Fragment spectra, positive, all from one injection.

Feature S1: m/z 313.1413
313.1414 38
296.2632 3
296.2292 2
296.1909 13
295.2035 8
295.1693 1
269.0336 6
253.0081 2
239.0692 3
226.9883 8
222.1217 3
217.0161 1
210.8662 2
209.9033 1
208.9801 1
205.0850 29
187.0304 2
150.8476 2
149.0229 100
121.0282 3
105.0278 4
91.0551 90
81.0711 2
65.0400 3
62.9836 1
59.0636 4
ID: Likely Benzyl butyl phthalate, CCCCOC(=O)c1ccccc1C(=O)OCc1ccccc1 or a close isomer (C19H20O4, [M+H]+). Likely class: Benzene and substituted derivatives. (p = 0.79). It comes off at 13.4 min.
Ranked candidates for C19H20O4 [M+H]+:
Benzyl butyl phthalate, CCCCOC(=O)c1ccccc1C(=O)OCc1ccccc1: 0.44
none of these: 0.56
Assigned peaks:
91.0551: C7H7+
149.0229: C8H5O3+ (C11H16O lost)
205.0850: C12H13O3+ (C7H8O lost)
313.1414: precursor

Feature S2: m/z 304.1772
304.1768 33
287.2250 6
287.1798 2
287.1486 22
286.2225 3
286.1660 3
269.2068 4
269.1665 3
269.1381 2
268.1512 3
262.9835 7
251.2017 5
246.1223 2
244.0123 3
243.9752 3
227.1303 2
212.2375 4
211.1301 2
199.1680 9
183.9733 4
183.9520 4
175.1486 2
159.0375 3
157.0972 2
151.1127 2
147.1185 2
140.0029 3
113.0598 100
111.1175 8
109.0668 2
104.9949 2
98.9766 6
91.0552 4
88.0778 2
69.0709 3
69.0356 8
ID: Tentatively C=C(C)C(=O)OCCOCCOCCOC(=O)C(=C)C (C14H22O6, [M+NH4]+). A better scan would help confirm this. (p = 0.60). It comes off at 11.8 min.
Ranked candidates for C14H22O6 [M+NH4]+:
C=C(C)C(=O)OCCOCCOCCOC(=O)C(=C)C: 0.60
none of these: 0.40
Assigned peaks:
111.1175: C8H15+ (C6H11NO6 lost)
113.0598: C6H9O2+ (C8H17NO4 lost)
199.1680: C12H23O2+ (C2H3NO4 lost)
287.1486: C14H23O6+ (NH3 lost)
304.1768: precursor

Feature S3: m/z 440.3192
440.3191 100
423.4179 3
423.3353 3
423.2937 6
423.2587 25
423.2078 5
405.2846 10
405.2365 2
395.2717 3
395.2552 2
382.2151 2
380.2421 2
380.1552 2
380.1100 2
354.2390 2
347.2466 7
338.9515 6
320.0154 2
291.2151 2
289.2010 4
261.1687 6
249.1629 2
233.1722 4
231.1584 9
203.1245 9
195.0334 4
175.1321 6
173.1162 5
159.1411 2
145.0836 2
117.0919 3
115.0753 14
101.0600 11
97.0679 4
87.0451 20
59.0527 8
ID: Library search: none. No confident formula. Losses from the precursor: NH3 to 423.2937, H2O + NH3 to 405.2846. Small ions: 117.0919 C6H13O2+, 87.0451 C4H7O2+. It comes off at 10.0 min.

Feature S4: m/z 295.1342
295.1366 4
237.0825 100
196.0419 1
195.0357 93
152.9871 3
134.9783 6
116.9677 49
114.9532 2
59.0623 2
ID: Tentative composition C19H19O3+. This ion alone may not settle the call. Some main peaks are unassigned, so the spectrum may be mixed. It comes off at 11.6 min.

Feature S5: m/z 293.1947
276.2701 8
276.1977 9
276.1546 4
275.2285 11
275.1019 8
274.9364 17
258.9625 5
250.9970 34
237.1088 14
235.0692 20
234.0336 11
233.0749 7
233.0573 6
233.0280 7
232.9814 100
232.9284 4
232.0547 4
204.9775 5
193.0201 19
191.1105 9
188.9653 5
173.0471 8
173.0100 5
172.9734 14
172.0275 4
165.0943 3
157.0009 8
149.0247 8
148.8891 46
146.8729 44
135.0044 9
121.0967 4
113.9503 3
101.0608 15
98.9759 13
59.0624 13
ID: Tentative composition C14H29O6+. The call may need more than this one scan. Some main peaks are unassigned, so the spectrum may be mixed. It comes off at 15.9 min.

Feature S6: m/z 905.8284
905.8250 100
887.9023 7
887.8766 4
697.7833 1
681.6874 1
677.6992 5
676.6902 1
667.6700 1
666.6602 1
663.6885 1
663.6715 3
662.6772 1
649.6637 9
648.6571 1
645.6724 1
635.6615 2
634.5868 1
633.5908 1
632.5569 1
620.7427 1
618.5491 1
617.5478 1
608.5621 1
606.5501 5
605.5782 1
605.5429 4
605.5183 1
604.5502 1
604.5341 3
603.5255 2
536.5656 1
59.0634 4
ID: Tentative composition C57H110NO6+. What was isolated is the M+1 isotope of that ion. It comes off at 10.8 min.

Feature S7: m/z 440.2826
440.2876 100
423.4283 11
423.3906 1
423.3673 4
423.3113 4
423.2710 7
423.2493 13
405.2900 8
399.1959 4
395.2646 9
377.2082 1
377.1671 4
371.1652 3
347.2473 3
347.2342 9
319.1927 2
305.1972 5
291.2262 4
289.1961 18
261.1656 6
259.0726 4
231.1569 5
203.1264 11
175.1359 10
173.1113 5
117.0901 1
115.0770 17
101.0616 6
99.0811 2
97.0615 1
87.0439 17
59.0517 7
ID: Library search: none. No confident formula. Losses from the precursor: CH3NO to 395.2646. Small ions: 87.0439 C4H7O2+. It comes off at 11.6 min.

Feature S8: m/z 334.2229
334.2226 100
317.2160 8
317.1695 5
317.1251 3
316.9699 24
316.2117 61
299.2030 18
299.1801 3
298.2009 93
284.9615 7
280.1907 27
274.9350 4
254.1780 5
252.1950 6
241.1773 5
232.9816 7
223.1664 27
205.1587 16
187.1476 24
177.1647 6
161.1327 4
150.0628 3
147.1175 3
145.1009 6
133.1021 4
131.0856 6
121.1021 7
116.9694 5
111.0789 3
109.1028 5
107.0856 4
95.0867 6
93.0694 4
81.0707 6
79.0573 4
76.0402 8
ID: Tentative composition C16H32NO6+. The call may need more than this one scan. (p = 0.56). It comes off at 12.8 min.
Assigned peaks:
81.0707: C6H9+
93.0694: C7H9+
95.0867: C7H11+
107.0856: C8H11+
121.1021: C9H13+
131.0856: C10H11+
133.1021: C10H13+
145.1009: C11H13+ (C5H19NO6 lost)
161.1327: C12H17+ (C4H15NO6 lost)
177.1647: C13H21+ (C3H11NO6 lost)
187.1476: C14H19+ (C2H13NO6 lost)
205.1587: C14H21O+ (C2H11NO5 lost)
252.1950: C15H26NO2+ (CH6O4 lost)
280.1907: C16H26NO3+ (3 H2O lost)
298.2009: C16H28NO4+ (2 H2O lost)
316.2117: C16H30NO5+ (H2O lost)
334.2226: precursor

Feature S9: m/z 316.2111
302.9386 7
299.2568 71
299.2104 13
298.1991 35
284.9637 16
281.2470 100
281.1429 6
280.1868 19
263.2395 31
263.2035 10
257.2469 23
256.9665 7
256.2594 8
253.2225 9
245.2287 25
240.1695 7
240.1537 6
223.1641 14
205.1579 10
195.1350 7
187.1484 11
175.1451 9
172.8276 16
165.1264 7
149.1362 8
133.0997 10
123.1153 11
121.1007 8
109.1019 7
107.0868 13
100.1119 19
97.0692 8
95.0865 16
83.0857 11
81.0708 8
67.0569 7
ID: Tentative composition C16H30NO5+. It comes off at 15.9 min.

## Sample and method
Organism or sample type: Homo sapiens
Material: lipid standards
Method: positive mode
Run type: standard
Data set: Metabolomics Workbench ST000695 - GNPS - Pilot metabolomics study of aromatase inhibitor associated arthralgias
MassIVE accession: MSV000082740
